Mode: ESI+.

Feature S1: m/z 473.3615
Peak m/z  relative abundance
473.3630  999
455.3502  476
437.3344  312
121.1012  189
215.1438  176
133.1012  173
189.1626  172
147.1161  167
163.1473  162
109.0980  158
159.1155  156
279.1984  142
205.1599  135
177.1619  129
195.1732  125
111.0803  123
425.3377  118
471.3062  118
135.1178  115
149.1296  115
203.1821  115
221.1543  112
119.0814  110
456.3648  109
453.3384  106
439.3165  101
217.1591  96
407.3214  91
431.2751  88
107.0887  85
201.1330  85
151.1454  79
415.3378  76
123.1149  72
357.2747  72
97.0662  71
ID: Ion formula C30H49O4+; adduct and structure open. Retention time: 5.6 min.

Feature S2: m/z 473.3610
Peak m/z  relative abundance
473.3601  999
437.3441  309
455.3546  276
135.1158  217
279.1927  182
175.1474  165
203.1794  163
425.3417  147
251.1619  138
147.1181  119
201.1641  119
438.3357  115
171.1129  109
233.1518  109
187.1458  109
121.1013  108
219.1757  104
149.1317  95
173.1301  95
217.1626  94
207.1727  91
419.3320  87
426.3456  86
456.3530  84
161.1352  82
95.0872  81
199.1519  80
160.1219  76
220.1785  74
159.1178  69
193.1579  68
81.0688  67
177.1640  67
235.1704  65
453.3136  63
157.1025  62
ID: Ion formula C30H49O4+; adduct and structure open. Retention time: 5.6 min.

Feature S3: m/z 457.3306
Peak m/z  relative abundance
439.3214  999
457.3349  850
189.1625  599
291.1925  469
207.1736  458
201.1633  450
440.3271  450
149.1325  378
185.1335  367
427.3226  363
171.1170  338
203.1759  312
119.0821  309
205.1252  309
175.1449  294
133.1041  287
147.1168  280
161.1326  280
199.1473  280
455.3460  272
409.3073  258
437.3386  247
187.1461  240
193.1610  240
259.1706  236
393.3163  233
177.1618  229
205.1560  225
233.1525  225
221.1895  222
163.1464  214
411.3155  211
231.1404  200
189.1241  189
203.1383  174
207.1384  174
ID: Fragments with one fitting formula: 149.1325 C11H17+, 147.1168 C11H15+. No confident formula. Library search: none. Retention time: 5.7 min.

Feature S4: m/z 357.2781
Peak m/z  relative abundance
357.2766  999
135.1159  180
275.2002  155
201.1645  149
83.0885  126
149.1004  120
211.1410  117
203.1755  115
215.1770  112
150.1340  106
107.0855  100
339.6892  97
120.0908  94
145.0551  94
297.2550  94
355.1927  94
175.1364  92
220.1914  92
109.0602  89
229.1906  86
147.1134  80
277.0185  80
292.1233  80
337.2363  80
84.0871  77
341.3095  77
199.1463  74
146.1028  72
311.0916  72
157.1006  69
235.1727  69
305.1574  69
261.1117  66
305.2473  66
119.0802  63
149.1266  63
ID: Tentative composition C24H37O2+. Retention time: 5.7 min.

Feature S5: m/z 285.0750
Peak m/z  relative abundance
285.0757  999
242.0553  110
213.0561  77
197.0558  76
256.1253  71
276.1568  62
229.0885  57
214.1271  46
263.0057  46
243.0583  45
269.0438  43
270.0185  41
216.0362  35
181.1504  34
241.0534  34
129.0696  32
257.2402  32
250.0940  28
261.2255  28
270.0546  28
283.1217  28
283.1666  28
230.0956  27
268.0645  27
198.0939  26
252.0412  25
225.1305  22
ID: Ion formula C16H13O5+; adduct and structure open. Retention time: 5.7 min.

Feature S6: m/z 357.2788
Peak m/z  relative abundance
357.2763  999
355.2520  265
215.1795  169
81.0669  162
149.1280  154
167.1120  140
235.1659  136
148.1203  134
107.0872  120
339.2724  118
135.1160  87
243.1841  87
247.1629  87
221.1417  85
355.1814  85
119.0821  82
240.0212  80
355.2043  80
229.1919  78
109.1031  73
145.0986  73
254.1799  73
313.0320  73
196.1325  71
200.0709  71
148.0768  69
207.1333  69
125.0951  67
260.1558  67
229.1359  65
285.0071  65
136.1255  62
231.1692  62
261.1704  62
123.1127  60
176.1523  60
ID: Ion formula C24H37O2+; adduct and structure open. A better scan would help confirm this. Retention time: 5.7 min.

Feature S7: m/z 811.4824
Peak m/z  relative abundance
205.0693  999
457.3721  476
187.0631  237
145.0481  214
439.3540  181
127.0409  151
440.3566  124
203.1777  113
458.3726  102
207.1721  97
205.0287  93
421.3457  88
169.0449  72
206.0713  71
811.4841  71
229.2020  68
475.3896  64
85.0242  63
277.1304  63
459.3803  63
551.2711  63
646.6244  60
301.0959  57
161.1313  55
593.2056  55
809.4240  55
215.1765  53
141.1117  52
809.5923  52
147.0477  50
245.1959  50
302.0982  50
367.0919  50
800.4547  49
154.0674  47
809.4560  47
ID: Tentative composition C43H71O14+. Retention time: 5.8 min.
Peaks:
m/z 145.0481 C6H9O4+
m/z 161.1313 C12H17+
m/z 203.1777 C15H23+
m/z 205.0693 C8H13O6+
m/z 421.3457 C30H45O+
m/z 439.3540 C30H47O2+
m/z 459.3803 C30H51O3+
m/z 475.3896 C34H51O+
m/z 811.4841 precursor

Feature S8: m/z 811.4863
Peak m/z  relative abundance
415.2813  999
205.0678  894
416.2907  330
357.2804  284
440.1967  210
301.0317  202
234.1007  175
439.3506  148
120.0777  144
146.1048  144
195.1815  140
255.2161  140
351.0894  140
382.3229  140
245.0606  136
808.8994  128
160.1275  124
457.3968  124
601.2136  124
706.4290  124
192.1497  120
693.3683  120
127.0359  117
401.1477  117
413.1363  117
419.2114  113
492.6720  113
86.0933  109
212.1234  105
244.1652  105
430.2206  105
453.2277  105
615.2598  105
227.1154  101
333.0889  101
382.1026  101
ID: Tentative composition C43H71O14+. A better scan would help confirm this. Retention time: 5.8 min.

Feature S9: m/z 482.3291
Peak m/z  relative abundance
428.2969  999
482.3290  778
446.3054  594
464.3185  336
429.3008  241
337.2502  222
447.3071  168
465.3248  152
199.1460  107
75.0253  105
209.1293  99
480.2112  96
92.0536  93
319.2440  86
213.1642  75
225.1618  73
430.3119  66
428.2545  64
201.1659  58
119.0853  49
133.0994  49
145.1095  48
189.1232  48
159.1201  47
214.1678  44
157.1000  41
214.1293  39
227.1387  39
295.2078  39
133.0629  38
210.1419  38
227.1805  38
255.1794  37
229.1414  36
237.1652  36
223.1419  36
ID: Tentatively CSCCNC(=O)CCC(C)C1CCC2C3C(O)CC4CC(O)CCC4(C)C3CC(O)C12C or a related isomer (C27H47NO4S, [M+H]+). Retention time: 5.8 min.
Ranked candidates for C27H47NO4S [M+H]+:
CSCCNC(=O)CCC(C)C1CCC2C3C(O)CC4CC(O)CCC4(C)C3CC(O)C12C: 0.41
CSCCNC(=O)CCC(C)C1CCC2C3C(O)C(O)C4CC(O)CCC4(C)C3CCC12C: 0.12
something else: 0.47
Peaks:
m/z 75.0253 C3H7S+
m/z 119.0853 C9H11+
m/z 157.1000 C12H13+
m/z 159.1201 C9H19S+
m/z 201.1659 C12H25S+
m/z 225.1618 C17H21+
m/z 319.2440 C21H35S+
m/z 337.2502 C24H33O+
m/z 428.2969 C27H42NOS+ (loss of 3 H2O)
m/z 446.3054 C27H44NO2S+ (loss of 2 H2O)
m/z 464.3185 C27H46NO3S+ (loss of H2O)
m/z 482.3290 precursor

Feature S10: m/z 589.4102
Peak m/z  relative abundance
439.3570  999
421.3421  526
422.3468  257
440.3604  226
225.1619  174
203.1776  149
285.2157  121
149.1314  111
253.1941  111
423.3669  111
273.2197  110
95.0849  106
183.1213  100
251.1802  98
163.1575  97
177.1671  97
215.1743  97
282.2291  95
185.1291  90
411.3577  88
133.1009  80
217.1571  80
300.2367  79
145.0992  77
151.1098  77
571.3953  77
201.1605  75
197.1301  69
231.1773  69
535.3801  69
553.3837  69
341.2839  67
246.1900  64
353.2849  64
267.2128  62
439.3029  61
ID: Tentative composition C35H57O7+. A better scan would help confirm this. Retention time: 5.8 min.
Peaks:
m/z 95.0849 C7H11+
m/z 133.1009 C10H13+
m/z 149.1314 C11H17+
m/z 203.1776 C15H23+
m/z 217.1571 C15H21O+
m/z 225.1619 C17H21+
m/z 253.1941 C19H25+
m/z 273.2197 C19H29O+
m/z 341.2839 C24H37O+
m/z 439.3029 C25H43O6+
m/z 439.3570 C30H47O2+
m/z 553.3837 C35H53O5+ (loss of 2 H2O)
m/z 571.3953 C35H55O6+ (loss of H2O)

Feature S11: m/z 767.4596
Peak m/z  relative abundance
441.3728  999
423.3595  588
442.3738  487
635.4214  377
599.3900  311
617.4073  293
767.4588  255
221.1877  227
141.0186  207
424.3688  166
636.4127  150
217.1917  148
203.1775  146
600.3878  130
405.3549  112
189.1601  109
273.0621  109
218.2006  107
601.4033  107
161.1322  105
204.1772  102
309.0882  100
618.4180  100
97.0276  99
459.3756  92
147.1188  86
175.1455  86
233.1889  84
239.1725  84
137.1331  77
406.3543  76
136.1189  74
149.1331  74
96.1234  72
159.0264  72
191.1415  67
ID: Tentative composition C41H67O13+. This spectrum alone may not be enough to confirm it. Retention time: 5.9 min.
Peaks:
m/z 97.0276 C5H5O2+
m/z 141.0186 C6H5O4+
m/z 161.1322 C12H17+
m/z 191.1415 C13H19O+
m/z 203.1775 C15H23+
m/z 233.1889 C16H25O+
m/z 309.0882 C22H13O2+
m/z 405.3549 C23H49O5+
m/z 423.3595 C30H47O+
m/z 424.3688 C30H48O+•
m/z 441.3728 C30H49O2+
m/z 599.3900 C36H55O7+
m/z 617.4073 C29H61O13+
m/z 767.4588 precursor

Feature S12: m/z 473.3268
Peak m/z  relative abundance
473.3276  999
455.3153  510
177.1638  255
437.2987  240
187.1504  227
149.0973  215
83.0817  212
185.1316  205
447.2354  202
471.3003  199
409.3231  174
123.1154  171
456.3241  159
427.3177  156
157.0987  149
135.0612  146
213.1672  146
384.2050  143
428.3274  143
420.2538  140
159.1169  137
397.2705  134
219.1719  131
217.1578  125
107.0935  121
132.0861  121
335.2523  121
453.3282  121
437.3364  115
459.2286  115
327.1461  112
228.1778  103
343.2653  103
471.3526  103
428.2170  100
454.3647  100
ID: Neutral losses: H2O to 455.3153. Fragments with one fitting formula: 159.1169 C12H15+. No confident formula. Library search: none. Retention time: 5.9 min.

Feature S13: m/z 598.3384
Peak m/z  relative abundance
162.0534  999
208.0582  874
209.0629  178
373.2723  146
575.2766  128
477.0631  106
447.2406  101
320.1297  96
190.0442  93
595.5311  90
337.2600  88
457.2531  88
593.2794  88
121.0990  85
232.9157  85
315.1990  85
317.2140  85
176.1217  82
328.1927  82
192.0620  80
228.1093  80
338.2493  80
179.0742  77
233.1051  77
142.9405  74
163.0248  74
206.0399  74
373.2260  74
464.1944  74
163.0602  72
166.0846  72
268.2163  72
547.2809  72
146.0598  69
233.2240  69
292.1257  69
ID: Tentative composition C34H48NO8+. A better scan would help confirm this. Retention time: 6.0 min.

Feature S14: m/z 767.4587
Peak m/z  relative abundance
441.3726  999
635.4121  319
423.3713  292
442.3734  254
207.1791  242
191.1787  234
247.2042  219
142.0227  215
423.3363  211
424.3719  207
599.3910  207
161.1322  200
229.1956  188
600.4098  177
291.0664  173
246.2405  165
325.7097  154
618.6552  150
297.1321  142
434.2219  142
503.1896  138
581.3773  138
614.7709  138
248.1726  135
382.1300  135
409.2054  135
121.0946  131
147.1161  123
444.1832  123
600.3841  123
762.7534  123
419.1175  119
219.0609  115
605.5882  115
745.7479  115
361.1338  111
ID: Tentative composition C41H67O13+. A better scan would help confirm this. Retention time: 6.0 min.

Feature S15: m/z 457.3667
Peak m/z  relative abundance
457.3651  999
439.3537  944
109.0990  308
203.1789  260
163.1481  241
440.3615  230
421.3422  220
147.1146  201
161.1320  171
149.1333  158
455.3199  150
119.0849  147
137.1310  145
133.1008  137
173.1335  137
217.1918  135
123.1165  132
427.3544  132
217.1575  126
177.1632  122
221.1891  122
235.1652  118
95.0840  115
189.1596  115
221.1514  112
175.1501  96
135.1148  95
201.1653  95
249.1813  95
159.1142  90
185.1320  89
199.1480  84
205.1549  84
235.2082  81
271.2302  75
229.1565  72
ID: Likely formula C30H48O3 ([M+H]+, ion C30H49O3+). Retention time: 6.0 min.
Peaks:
m/z 119.0849 C9H11+
m/z 123.1165 C9H15+
m/z 133.1008 C10H13+
m/z 137.1310 C10H17+
m/z 161.1320 C12H17+
m/z 163.1481 C12H19+
m/z 177.1632 C13H21+
m/z 185.1320 C14H17+
m/z 199.1480 C15H19+
m/z 203.1789 C15H23+
m/z 217.1575 C15H21O+
m/z 221.1891 C15H25O+
m/z 229.1565 C16H21O+
m/z 427.3544 C29H47O2+ (loss of CH2O)
m/z 439.3537 C30H47O2+ (loss of H2O)
m/z 440.3615 C30H48O2+•
m/z 457.3651 precursor

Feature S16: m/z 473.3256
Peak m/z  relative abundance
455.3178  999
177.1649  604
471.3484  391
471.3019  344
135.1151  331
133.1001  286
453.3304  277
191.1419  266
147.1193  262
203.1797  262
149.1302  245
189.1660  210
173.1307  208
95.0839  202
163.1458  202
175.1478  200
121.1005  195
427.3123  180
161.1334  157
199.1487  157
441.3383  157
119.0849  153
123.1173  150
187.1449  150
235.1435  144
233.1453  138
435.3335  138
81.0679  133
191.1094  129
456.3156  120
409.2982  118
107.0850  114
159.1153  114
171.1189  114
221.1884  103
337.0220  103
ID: Tentative composition C29H45O5+. A better scan would help confirm this. Retention time: 6.0 min.

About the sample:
Mass spectrometer: maXis
Study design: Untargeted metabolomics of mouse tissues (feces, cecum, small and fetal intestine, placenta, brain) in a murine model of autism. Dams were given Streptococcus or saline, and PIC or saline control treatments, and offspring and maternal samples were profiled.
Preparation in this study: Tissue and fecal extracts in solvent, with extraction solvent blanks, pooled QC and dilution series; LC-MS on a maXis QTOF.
Run details: run type: pooled QC
Study: CalTech murine model autism study
Accession: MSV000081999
